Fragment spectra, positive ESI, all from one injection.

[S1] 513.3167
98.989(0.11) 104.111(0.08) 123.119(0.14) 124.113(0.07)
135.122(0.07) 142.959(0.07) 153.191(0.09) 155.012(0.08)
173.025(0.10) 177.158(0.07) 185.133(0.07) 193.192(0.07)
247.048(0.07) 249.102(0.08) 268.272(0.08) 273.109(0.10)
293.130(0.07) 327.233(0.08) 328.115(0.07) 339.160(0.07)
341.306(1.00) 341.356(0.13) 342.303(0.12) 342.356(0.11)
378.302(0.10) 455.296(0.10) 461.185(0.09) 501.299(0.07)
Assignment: Likely the lipid LPG 18:0 (C24H49O9P, [M+H]+). Elutes at 7.8 min.
Fragment ions: 185.133 C14H17+; 273.109 C9H22O7P+; 341.306 C21H41O3+ loss of C3H9O6P

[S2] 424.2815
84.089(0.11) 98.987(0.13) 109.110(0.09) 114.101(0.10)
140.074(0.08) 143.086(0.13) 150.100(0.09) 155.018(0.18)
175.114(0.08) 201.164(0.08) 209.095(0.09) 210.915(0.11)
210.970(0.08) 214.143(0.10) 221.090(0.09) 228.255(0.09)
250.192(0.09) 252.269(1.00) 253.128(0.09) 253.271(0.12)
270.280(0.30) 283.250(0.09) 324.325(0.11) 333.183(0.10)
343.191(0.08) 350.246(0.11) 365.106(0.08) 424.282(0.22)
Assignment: Tentative composition C20H43NO6P+. This scan alone may not settle the call. Elutes at 6.6 min.
Fragment ions: 143.086 C11H11+; 201.164 C15H21+; 214.143 C11H20NO3+; 252.269 C17H34N+ loss of C3H9O6P; 270.280 C17H36NO+ loss of C3H7O5P; 350.246 C17H37NO4P+ loss of C3H6O2; 424.282 C20H43NO6P+ (precursor)

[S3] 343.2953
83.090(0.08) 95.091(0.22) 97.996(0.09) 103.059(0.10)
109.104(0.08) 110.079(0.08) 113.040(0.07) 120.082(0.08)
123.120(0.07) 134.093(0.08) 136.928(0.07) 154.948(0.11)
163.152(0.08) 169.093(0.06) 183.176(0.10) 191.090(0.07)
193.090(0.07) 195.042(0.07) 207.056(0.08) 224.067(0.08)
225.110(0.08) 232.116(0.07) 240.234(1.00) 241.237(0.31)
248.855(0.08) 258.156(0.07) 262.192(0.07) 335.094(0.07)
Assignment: Tentative composition C19H39N2O3+. Likely class: Carboxylic acids and derivatives. Elutes at 5.5 min.
Fragment ions: 240.234 C15H30NO+ loss of C4H9NO2

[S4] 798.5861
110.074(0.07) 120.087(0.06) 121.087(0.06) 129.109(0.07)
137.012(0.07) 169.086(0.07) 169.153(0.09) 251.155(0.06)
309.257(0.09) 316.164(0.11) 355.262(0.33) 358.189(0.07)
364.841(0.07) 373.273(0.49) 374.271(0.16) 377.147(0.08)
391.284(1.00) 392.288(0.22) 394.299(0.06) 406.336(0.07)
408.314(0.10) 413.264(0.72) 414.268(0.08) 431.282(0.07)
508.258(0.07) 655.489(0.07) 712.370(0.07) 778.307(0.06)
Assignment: Tentative composition C48H80NO8+. This ion alone may not settle the call. Elutes at 6.1 min.
Fragment ions: 121.087 C5H13O3+; 169.086 C9H13O3+; 309.257 C23H33+; 355.262 C24H35O2+; 373.273 C24H37O3+; 374.271 C23H36NO3+; 391.284 C24H39O4+; 655.489 C41H67O6+ loss of C7H13NO2

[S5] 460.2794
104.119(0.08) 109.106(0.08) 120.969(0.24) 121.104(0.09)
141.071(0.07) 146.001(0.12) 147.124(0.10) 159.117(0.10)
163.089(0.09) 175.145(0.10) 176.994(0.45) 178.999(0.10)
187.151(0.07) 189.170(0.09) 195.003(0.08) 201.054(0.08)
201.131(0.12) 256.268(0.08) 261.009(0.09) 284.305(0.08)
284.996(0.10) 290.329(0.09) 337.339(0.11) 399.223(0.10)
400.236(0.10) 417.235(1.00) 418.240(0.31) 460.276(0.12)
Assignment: Likely the lipid LPE O-16:1 (C21H44NO6P, [M+Na]+). Elutes at 7.0 min.
Fragment ions: 120.969 C2H2O4P+; 146.001 C4H5NO3P+; 159.117 C12H15+; 195.003 C3H9NaO6P+; 417.235 C19H39NaO6P+ loss of C2H5N; 460.276 C21H44NNaO6P+ (precursor)

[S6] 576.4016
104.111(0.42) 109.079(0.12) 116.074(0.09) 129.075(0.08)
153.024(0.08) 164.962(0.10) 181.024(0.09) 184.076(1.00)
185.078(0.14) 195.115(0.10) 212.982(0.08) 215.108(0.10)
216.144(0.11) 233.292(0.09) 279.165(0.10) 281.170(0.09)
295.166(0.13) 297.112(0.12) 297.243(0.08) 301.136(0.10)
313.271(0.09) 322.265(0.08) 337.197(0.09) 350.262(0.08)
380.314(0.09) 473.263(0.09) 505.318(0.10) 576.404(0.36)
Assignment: Likely the lipid LPC 22:2 (C30H58NO7P, [M+H]+). Elutes at 7.8 min.
Fragment ions: 184.076 C12H10NO+; 195.115 C8H20O3P+; 215.108 C14H15O2+; 295.166 C13H28O5P+; 297.243 C18H33O3+; 380.314 C23H42NO3+ loss of C7H17O4P; 576.404 C30H59NO7P+ (precursor)

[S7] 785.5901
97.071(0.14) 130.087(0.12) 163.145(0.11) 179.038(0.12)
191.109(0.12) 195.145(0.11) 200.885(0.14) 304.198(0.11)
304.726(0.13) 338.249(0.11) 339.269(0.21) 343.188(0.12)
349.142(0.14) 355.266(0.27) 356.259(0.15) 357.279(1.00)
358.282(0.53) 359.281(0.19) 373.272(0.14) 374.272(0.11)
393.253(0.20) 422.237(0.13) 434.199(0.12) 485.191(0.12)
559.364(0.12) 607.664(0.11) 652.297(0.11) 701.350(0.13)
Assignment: Composition C48H81O8+; not identified further. This scan alone may not settle the call. Much of the strong signal is not assigned to this ion. Elutes at 6.5 min.

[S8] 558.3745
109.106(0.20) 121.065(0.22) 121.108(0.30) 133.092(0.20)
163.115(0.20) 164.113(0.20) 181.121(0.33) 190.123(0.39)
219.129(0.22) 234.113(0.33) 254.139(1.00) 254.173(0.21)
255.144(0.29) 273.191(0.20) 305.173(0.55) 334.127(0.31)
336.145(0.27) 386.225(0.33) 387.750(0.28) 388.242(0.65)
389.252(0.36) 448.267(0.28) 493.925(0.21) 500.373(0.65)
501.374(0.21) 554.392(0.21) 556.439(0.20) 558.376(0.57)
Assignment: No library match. No formula scored well. Elutes at 9.8 min.

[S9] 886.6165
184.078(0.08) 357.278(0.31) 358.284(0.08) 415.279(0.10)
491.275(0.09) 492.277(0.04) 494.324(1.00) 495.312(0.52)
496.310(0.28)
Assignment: Tentative composition C48H89NO11P+. Elutes at 6.4 min.
Fragment ions: 357.278 C24H37O2+; 491.275 C24H44O8P+; 494.324 C24H49NO7P+; 495.312 C27H46NO5P+•

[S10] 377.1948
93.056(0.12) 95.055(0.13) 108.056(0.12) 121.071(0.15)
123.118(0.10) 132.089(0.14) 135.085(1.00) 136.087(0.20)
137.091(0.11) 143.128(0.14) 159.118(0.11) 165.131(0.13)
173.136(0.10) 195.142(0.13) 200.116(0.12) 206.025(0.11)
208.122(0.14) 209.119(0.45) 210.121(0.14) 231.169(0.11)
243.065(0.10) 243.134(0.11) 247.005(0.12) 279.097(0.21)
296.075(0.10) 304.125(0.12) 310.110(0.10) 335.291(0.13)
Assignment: Composition C21H29O6+; not identified further. This scan alone may not settle the call. Much of the strong signal is not assigned to this ion. Elutes at 4.7 min.

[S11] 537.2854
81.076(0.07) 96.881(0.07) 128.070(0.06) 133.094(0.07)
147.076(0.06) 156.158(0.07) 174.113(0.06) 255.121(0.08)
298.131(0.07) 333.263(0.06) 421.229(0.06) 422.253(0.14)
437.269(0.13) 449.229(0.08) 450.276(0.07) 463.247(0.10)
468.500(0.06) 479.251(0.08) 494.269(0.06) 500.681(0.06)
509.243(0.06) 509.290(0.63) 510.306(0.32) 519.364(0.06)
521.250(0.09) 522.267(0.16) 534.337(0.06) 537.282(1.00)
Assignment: Tentative composition C33H37N4O3+. Elutes at 8.6 min.

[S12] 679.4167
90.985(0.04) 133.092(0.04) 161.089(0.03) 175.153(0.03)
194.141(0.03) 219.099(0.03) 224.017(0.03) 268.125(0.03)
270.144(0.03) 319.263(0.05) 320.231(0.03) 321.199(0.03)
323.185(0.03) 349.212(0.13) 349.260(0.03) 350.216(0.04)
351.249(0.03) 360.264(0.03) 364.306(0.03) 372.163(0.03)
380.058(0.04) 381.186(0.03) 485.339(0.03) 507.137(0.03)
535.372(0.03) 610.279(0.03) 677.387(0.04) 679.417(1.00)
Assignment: Tentative composition C39H60NaO8+. This ion alone may not settle the call. Elutes at 8.6 min.

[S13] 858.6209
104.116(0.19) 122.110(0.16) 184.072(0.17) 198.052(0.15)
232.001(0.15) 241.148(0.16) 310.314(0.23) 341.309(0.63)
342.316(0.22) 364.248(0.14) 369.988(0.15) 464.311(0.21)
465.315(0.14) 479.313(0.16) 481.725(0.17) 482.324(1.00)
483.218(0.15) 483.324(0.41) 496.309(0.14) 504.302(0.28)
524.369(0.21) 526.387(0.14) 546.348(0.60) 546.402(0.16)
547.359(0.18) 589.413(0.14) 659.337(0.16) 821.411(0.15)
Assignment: Tentative composition C47H89NO10P+. Elutes at 7.5 min.
Fragment ions: 184.072 C9H12O4+•; 198.052 C5H13NO5P+; 232.001 C7H7NO6P+; 341.309 C24H39N+•; 342.316 C24H40N+; 364.248 C21H34NO4+; 464.311 C23H47NO6P+; 479.313 C24H48O7P+; 482.324 C23H49NO7P+; 483.324 C27H48O5P+; 524.369 C26H55NO7P+; 526.387 C26H57NO7P+; 547.359 C25H56O10P+

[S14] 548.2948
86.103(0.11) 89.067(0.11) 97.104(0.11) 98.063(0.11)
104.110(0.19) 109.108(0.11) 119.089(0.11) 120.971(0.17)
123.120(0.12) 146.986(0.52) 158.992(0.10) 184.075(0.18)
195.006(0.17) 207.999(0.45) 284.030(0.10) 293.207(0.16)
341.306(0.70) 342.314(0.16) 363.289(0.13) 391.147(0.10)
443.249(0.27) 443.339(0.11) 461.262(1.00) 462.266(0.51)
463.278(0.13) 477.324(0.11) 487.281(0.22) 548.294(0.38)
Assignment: Composition C24H48NNaO9P+; not identified further. Elutes at 7.4 min.

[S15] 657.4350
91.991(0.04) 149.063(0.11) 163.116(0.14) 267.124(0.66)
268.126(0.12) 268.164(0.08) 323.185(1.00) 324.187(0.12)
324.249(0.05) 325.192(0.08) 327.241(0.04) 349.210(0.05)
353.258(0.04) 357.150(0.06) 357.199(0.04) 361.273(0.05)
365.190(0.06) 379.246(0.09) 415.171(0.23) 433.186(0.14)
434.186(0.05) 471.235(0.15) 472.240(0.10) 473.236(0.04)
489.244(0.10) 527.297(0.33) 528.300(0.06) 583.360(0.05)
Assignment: [M+H]+ of C39H60O8; best candidate, uncertain: CC(C)(C)c1cc(CCC(=O)OCC(CO)(CO)COC(=O)CCc2cc(C(C)(C)C)c(O)c(C(C)(C)C)c2)cc(C(C)(C)C)c1O. Likely class: Benzene and substituted derivatives. Elutes at 8.6 min.
Structure candidates for C39H60O8 [M+H]+, most likely first: CC(C)(C)c1cc(CCC(=O)OCC(CO)(CO)COC(=O)CCc2cc(C(C)(C)C)c(O)c(C(C)(C)C)c2)cc(C(C)(C)C)c1O, p=0.61; CC(C)(C)c1cc(CCC(=O)OCC(C)(COC(=O)CCc2cc(C(C)(C)C)c(O)c(C(C)(C)C)c2)C(O)O)cc(C(C)(C)C)c1O, p=0.07; other, p=0.32
Fragment ions: 267.124 C14H19O5+; 323.185 C18H27O5+; 357.150 C24H21O3+; 361.273 C23H37O3+; 379.246 C22H35O5+; 433.186 C23H29O8+; 471.235 C27H35O7+ loss of C12H26O; 527.297 C31H43O7+ loss of C8H18O; 583.360 C35H51O7+ loss of C4H10O

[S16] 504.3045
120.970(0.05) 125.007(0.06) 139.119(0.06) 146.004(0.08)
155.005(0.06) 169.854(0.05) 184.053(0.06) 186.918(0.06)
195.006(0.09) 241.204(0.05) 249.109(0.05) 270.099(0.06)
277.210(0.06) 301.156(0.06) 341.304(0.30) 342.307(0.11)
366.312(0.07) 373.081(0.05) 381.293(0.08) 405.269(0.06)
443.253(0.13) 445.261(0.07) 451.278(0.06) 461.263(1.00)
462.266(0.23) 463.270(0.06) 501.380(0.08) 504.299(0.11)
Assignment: Tentatively the lipid LPE 18:0 (C23H48NO7P, [M+Na]+). Elutes at 7.4 min.
Fragment ions: 301.156 C13H27NaO4P+; 341.304 C21H41O3+ loss of C2H7NNaO4P; 366.312 C19H45NO3P+ loss of C4H3NaO4; 443.253 C21H41NaO6P+ loss of C2H7NO; 451.278 C20H45NaO7P+ loss of C3H3N; 461.263 C21H43NaO7P+ loss of C2H5N

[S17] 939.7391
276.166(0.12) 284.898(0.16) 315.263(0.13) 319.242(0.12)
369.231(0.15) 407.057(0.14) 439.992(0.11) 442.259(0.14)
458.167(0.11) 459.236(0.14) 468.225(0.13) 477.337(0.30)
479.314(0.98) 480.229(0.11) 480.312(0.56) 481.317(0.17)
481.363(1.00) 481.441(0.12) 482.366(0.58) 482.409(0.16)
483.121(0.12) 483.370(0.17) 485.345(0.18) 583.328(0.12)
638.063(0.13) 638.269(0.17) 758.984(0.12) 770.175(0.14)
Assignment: Tentative composition C60H100NaO6+. This ion alone may not settle the call. Elutes at 7.8 min.

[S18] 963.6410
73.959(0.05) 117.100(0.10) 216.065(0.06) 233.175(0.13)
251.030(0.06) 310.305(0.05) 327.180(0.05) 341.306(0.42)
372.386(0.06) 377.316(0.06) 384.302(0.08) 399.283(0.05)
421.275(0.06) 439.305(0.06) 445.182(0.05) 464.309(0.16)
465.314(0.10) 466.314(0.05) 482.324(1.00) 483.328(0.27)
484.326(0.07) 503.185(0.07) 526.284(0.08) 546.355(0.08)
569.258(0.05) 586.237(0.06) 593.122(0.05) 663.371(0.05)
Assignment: Tentative composition C46H97N2O14P2+. This scan alone may not settle the call. Elutes at 7.5 min.
Fragment ions: 216.065 C12H10NO3+; 233.175 C12H25O4+; 251.030 C10H7N2O6+; 327.180 C17H27O6+; 372.386 C23H50NO2+; 439.305 C25H43O6+; 466.314 C26H44NO6+; 569.258 C20H47N2O12P2+; 586.237 C20H46NO14P2+

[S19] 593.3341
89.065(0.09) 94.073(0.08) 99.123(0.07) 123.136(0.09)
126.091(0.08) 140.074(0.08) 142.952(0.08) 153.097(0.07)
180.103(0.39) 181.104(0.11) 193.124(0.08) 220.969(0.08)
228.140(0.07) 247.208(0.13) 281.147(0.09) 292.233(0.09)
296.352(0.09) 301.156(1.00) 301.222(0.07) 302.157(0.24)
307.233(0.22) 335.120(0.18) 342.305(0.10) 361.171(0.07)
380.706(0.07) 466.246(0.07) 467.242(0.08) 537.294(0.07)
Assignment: Tentative composition C33H45N4O6+. Likely class: Tetrapyrroles and derivatives. This scan alone may not settle the call. Elutes at 7.4 min.
Structure candidates for C33H44N4O6 [M+H]+, most likely first: Urobilinogen, CCC1=C(C)C(Cc2[nH]c(Cc3[nH]c(CC4NC(=O)C(C)=C4CC)c(C)c3CCC(=O)O)c(CCC(=O)O)c2C)NC1=O, p=0.24; CCC1=C(C)C(Cc2[nH]c(Cc3[nH]c(C=C4NC(=O)C(C)C4CC)c(C)c3CCC(O)O)c(CCC(=O)O)c2C)=NC1=O, p=0.03; CCC1=C(C)C(Cc2[nH]c(Cc3[nH]c(C=C4NC(O)C(C)C4CC)c(C)c3CCC(=O)O)c(CCC(=O)O)c2C)=NC1=O, p=0.03; other, p=0.70
Fragment ions: 126.091 C7H12NO+; 281.147 C9H21N4O6+; 301.156 C17H21N2O3+; 301.222 C14H29N4O3+; 307.233 C13H31N4O4+; 467.242 C28H35O6+ loss of C5H10N4; 537.294 C31H41N2O6+ loss of C2H4N2

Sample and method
Species: Mus musculus
Acquired on: maXis
Preparation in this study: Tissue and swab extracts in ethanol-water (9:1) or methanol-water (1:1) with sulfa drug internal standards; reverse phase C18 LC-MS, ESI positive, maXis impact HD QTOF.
Extract: methanol-water (1:1)
Health: healthy
Sex: female
Genotype: specific pathogen free
Method: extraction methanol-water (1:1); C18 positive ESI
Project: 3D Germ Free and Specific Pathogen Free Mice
Tags: mouse
